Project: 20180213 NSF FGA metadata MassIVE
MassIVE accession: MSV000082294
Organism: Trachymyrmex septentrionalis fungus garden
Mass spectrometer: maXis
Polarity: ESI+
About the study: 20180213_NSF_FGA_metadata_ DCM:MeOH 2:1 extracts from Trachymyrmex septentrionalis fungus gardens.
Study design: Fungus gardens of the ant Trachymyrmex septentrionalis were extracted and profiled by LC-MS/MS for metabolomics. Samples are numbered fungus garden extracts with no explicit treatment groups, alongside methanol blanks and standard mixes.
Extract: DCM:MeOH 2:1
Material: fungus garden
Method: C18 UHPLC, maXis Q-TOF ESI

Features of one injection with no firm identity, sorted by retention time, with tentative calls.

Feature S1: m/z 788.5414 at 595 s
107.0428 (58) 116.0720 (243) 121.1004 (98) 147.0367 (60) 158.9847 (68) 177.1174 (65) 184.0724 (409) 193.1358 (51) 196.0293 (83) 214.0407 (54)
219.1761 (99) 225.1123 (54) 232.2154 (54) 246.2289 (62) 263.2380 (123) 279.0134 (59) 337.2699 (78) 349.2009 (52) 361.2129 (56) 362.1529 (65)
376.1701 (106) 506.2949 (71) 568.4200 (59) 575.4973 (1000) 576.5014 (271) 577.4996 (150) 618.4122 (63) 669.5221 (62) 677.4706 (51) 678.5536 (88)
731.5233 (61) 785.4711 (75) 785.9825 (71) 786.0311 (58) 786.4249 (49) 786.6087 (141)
Fragments: 669.5221 C39H74O6P+, 618.4122 C32H61NO8P+, 263.2380 C18H31O+, 184.0724 C5H15NO4P+, 158.9847 C5H4O4P+, 121.1004 C9H13+. Ion C42H79NO10P+, likely [M+H]+ of C42H78NO10P; structure open. Class: Glycerophospholipids. (p = 0.91).
Structure candidates for C42H78NO10P [M+H]+, most likely first: CCCCCC=CCC=CCCCCCCCC(=O)OC(COC(=O)CCCCCCCCCCCCCCC)COP(=O)(O)OCCNC(C)C(=O)O: 30%; CCCCCCCCC=CCCCCCCCC(=O)OCC(COP(=O)(O)OC(=O)C(N)CO)OC(=O)CCCCCCCC=CCCCCCCCC: 4%; not listed: 66%

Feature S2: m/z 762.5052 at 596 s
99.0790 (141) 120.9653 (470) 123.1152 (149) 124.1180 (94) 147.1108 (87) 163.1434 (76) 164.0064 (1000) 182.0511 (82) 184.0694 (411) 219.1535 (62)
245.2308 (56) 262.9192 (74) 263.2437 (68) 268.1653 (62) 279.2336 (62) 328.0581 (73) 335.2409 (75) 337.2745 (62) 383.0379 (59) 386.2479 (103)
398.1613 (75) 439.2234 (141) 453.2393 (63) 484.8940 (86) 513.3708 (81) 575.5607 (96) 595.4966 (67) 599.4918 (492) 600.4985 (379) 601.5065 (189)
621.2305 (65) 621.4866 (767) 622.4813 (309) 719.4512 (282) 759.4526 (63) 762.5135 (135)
Tentative composition C41H74NNaO8P+. Class: Glycerophospholipids. (p = 0.65)

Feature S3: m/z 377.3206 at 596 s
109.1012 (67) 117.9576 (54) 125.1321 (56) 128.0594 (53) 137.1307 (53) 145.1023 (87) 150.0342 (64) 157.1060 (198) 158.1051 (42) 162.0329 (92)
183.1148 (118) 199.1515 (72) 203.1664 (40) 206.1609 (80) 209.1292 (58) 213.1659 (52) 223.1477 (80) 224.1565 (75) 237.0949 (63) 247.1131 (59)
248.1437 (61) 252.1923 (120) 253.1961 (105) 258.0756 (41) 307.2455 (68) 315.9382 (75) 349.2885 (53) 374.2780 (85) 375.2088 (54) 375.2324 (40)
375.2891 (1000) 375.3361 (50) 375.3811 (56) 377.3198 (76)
Low-mass fragments fit 125.1321 C9H17+, 109.1012 C8H13+.

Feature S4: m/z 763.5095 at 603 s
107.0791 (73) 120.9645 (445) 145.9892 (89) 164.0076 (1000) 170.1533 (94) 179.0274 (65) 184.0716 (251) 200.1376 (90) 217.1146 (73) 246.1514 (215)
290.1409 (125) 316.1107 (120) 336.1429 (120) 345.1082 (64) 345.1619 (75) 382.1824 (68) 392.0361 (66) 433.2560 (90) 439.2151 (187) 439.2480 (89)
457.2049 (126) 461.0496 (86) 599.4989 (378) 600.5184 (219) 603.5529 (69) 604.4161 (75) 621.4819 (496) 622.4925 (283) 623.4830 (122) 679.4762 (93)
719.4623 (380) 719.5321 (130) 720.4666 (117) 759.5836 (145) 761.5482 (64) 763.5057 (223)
Tentative composition C43H73NO8P+. The selected precursor is its M+1 isotope peak.

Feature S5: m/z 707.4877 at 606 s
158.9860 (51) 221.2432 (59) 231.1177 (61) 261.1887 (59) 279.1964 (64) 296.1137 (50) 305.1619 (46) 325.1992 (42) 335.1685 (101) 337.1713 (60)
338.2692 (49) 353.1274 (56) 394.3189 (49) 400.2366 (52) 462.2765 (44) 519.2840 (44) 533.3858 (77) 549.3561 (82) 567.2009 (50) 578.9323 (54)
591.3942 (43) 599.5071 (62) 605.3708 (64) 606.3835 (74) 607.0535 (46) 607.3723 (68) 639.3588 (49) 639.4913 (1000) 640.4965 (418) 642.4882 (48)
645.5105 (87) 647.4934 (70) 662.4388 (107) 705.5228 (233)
Tentative composition C37H72O10P+.

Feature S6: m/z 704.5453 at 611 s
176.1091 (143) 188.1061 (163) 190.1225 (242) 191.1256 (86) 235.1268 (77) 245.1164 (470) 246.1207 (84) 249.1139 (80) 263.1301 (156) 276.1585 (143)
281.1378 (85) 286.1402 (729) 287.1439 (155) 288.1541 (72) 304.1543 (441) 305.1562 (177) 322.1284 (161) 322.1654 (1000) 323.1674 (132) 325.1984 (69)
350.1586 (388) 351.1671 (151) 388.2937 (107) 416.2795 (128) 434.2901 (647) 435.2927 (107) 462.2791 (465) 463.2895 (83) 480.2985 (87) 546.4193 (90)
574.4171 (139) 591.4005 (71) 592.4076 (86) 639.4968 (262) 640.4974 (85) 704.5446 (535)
Ranked ion formulas (unconfirmed): C42H74NO7+ (score 0.63, explains 90%). The first would be C42H73NO7 as [M+H]+. Assuming C42H74NO7+: fragment formulas: 639.4968 C41H67O5+, 434.2901 C25H40NO5+, 350.1586 C18H24NO6+, 322.1654 C17H24NO5+, 304.1543 C17H22NO4+, 245.1164 C15H17O3+.

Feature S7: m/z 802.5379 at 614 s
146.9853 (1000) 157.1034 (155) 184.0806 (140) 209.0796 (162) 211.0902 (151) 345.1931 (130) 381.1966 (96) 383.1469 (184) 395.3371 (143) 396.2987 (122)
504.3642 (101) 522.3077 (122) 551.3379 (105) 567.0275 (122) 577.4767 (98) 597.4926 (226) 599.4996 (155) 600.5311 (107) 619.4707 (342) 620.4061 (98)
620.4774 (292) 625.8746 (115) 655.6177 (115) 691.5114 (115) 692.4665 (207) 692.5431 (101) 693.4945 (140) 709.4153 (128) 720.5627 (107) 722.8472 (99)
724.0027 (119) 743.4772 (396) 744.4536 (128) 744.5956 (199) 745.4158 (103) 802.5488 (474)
Tentatively the lipid PC 36:5 (C44H78NO8P, [M+Na]+). This ion alone may not settle the call. (p = 0.69)

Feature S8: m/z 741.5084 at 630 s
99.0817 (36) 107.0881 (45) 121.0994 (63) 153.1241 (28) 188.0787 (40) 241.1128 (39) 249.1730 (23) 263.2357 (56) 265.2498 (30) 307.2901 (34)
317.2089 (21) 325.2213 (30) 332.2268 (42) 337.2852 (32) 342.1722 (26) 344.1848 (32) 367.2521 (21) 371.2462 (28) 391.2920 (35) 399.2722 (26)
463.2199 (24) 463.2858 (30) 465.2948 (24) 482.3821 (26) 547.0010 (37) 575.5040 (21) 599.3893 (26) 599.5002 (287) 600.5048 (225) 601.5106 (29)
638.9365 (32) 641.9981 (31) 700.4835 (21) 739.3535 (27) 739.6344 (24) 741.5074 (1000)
Fragment formulas: 599.5002 C39H67O4+, 337.2852 C18H42O3P+, 265.2498 C18H33O+, 263.2357 C18H31O+. Tentative composition C41H74O9P+.

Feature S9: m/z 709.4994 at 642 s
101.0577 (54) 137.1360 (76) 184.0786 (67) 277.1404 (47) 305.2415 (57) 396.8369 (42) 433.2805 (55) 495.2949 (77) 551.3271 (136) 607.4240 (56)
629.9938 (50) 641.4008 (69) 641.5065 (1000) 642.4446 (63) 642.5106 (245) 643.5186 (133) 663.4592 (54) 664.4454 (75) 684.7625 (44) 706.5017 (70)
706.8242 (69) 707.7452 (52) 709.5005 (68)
Tentative composition C37H74O10P+.

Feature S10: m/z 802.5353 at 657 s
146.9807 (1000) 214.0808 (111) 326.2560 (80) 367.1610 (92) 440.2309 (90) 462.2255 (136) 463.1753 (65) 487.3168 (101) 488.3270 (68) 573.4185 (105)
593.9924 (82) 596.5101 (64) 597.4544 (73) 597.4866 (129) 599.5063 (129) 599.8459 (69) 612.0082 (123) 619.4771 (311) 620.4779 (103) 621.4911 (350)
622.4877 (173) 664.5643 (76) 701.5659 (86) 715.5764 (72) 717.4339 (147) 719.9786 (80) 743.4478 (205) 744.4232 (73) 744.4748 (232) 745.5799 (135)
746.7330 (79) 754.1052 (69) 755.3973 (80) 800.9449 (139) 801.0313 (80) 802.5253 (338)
Assigned ions: 664.5643 C42H75NNaO3+, 622.4877 C35H70NNaO4P+, 146.9807 C2H5NaO4P+. Tentative composition C44H78NNaO8P+. Class: Glycerophospholipids. (p = 0.58)

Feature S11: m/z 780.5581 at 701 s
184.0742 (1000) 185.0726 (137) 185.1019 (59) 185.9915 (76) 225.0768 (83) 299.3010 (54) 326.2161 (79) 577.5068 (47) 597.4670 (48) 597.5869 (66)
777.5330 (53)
Tentatively the lipid PC 36:5 (C44H78NO8P, [M+H]+). This scan alone may not settle the call. (p = 0.66)

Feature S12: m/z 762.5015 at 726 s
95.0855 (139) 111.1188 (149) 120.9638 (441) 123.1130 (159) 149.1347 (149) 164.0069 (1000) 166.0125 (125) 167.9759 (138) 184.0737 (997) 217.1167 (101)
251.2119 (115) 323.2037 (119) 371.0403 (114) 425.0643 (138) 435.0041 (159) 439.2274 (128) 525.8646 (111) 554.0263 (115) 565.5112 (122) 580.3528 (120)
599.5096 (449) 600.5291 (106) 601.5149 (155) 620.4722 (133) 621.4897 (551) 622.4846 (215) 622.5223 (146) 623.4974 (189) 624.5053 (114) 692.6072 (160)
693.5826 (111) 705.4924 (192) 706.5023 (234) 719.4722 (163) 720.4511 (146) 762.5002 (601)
Main product ions: 720.4511 C38H68NNaO8P+, 164.0069 C2H8NNaO4P+. Tentative composition C41H74NNaO8P+.

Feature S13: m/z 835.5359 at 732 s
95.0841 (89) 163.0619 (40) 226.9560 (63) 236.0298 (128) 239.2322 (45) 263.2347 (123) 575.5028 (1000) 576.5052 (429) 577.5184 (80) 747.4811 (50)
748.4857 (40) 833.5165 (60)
Fragments: 577.5184 C37H69O4+, 575.5028 C37H67O4+, 263.2347 C18H31O+, 95.0841 C7H11+. Ion C43H80O13P+, likely [M+H]+ of C43H79O13P; structure open. Class: Glycerophospholipids. (p = 0.75)
